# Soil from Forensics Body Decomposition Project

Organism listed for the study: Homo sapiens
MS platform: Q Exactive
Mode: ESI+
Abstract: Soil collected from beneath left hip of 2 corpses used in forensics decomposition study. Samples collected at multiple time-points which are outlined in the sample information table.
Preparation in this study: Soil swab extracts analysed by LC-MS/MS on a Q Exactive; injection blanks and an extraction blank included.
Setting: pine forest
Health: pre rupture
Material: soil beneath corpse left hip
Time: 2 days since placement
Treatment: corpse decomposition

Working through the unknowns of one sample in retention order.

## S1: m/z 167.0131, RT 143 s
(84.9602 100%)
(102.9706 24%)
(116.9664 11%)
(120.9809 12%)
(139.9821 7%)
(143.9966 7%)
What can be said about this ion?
Reads as inorganic or metal-containing ion.

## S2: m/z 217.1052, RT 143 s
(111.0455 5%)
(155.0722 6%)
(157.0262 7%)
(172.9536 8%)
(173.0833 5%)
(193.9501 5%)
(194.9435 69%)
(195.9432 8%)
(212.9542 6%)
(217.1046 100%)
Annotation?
Reads as inorganic or metal-containing ion.

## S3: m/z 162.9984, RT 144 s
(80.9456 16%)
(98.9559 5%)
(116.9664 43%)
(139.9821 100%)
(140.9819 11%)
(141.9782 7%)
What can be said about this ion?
Reads as inorganic or metal-containing ion.

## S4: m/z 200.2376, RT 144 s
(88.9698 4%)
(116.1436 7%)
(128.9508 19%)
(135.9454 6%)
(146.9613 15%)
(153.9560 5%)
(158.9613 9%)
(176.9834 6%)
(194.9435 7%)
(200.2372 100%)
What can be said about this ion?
Reads as inorganic or metal-containing ion.

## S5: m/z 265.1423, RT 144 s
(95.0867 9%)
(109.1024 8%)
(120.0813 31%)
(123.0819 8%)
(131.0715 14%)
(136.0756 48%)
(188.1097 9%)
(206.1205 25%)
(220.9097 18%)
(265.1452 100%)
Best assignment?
Fragments with one fitting formula: 131.0715 C6H11O3+, 120.0813 C8H10N+, 109.1024 C8H13+, 95.0867 C7H11+.

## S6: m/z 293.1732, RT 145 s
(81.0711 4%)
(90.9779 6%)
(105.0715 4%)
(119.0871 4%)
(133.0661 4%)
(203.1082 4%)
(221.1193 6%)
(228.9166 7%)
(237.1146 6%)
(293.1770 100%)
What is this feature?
Best ion formula, uncertain: C17H25O4+. This spectrum alone may not be enough to confirm it.

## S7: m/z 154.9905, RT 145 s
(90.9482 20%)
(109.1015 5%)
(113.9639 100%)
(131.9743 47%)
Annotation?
Reads as iron adduct ion (FeC4H7N2O+).

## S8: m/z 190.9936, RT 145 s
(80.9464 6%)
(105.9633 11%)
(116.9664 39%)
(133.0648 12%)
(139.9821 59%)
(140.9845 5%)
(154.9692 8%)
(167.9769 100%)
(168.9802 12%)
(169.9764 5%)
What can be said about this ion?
Reads as inorganic or metal-containing ion.

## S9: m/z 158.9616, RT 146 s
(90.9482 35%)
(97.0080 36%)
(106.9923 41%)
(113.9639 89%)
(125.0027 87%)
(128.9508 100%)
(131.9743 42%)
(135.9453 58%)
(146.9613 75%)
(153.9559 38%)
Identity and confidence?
Reads as inorganic or metal-containing ion.

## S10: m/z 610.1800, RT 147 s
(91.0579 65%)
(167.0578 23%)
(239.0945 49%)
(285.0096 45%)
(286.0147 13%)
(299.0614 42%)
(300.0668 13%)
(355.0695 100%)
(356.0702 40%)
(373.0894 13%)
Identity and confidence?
Reads as siloxane background ion.

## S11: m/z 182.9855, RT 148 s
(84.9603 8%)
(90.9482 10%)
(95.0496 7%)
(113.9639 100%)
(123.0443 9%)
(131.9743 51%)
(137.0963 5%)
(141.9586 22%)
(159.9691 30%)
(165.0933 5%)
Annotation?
Reads as inorganic or metal-containing ion.

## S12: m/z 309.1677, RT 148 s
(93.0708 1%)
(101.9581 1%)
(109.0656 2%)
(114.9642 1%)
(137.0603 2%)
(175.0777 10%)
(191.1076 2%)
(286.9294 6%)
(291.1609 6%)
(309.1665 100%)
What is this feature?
Best ion formula, uncertain: C15H26NaO5+. This scan alone may not settle the call.

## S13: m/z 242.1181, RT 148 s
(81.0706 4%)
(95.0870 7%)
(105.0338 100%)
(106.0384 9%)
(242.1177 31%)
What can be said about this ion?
Best ion formula, uncertain: C15H16NO2+. This scan alone may not settle the call.
Peak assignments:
  242.1177 = C15H16NO2+ (precursor)
  105.0338 = C7H5O+ (loss of C8H11NO)
  81.0706 = C6H9+ (loss of C9H7NO2)

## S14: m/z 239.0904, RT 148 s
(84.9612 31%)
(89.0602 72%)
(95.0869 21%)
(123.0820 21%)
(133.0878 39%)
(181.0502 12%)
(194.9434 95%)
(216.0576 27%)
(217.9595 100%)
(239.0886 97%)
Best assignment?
Fragments with one fitting formula: 89.0602 C4H9O2+.

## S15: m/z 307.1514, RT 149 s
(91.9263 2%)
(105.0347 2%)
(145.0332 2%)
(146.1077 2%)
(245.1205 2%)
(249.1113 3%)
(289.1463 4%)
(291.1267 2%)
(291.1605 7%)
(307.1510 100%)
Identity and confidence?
Best ion formula, uncertain: C15H24NaO5+.

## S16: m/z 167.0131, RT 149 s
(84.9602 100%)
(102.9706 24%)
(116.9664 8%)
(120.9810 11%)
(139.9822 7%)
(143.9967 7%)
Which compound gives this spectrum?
Reads as inorganic or metal-containing ion.

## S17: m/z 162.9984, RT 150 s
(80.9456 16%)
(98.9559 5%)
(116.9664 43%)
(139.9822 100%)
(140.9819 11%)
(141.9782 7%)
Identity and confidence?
Reads as inorganic or metal-containing ion.

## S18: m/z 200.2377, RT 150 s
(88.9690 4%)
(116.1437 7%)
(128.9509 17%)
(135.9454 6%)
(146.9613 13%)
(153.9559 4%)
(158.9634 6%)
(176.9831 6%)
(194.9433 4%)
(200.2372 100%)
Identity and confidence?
Reads as inorganic or metal-containing ion.

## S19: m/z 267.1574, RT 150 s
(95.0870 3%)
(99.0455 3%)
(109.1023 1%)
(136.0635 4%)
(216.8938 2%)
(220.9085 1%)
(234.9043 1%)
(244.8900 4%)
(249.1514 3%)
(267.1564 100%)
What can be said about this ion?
Fragments with one fitting formula: 109.1023 C8H13+.

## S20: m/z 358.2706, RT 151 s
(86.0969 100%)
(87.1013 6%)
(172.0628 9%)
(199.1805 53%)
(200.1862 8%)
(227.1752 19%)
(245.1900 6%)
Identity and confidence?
Ion C18H36N3O4+, likely [M+H]+ of C18H35N3O4; structure open.
Structure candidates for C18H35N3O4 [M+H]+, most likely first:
  Leu-leu-leu, CC(C)CC(N)C(=O)NC(CC(C)C)C(=O)NC(CC(C)C)C(=O)O 15%
  Ile-Ile-Ile, CCC(C)C(N)C(=O)NC(C(=O)NC(C(=O)O)C(C)CC)C(C)CC 4%
  something else 81%
Peak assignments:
  245.1900 = C17H25O+ (loss of CH11N3O3)
  227.1752 = C12H23N2O2+ (loss of C6H13NO2)
  199.1805 = C11H23N2O+ (loss of C7H13NO3)
  86.0969 = C5H12N+

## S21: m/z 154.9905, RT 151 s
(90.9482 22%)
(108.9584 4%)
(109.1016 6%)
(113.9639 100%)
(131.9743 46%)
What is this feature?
Reads as inorganic or metal-containing ion.

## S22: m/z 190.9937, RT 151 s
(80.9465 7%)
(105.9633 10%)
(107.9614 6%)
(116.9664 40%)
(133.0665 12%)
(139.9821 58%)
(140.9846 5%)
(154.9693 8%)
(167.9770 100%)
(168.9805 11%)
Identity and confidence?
Reads as inorganic or metal-containing ion.

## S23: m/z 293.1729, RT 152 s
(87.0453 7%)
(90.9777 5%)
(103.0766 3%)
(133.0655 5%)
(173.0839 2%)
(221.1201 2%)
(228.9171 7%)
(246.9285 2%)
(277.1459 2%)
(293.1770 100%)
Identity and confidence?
Best ion formula, uncertain: C17H25O4+. This scan alone may not settle the call.

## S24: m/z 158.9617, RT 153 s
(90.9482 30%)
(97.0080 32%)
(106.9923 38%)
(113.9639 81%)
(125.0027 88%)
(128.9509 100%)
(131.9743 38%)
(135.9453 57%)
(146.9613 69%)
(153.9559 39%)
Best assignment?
Reads as inorganic or metal-containing ion.

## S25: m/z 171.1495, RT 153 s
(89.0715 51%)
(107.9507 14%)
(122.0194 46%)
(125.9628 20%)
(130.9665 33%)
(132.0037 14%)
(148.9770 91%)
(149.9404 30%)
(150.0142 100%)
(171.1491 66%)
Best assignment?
Best ion formula, uncertain: C9H19N2O+. This spectrum alone may not be enough to confirm it. Some main peaks are unassigned, so the spectrum may be mixed.

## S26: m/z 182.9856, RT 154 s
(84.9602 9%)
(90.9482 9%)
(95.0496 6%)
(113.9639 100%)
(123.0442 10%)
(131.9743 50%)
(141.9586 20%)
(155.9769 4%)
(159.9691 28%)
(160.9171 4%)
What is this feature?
Reads as inorganic or metal-containing ion.

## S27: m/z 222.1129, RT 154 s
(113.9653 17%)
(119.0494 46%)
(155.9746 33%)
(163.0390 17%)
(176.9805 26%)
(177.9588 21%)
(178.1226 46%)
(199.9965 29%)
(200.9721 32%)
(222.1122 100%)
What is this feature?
The ion is C12H16NO3+.

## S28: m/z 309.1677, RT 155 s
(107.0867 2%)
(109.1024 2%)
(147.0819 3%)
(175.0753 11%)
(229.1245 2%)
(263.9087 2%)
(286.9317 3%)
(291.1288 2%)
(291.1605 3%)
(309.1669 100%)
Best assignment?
Fragments with one fitting formula: 109.1024 C8H13+, 107.0867 C8H11+.

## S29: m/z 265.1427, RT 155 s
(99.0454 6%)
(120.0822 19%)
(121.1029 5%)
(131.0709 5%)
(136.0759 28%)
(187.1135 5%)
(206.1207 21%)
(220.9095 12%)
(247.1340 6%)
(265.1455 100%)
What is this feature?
Fragments with one fitting formula: 131.0709 C6H11O3+.

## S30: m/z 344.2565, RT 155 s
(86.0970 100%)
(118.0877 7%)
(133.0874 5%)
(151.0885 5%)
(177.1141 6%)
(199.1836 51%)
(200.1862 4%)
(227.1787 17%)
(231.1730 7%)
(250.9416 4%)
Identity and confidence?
Best ion formula, uncertain: C17H34N3O4+. This spectrum alone may not be enough to confirm it.
Peak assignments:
  86.0970 = C5H12N+

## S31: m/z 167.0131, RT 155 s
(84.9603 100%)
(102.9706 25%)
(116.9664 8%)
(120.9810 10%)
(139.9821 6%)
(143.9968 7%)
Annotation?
Reads as inorganic or metal-containing ion.

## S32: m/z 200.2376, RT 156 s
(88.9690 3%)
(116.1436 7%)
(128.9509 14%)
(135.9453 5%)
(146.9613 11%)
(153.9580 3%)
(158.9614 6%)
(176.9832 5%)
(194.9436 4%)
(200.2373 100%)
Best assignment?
Reads as inorganic or metal-containing ion.

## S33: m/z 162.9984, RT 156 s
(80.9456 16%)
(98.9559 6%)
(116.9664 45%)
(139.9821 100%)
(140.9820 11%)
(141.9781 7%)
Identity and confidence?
Reads as inorganic or metal-containing ion.

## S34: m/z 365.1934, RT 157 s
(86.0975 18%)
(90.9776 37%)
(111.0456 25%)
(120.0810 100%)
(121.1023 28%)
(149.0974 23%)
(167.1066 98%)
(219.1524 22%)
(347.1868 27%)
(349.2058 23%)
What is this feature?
Fragments with one fitting formula: 149.0974 C10H13O+, 120.0810 C8H10N+, 86.0975 C5H12N+.
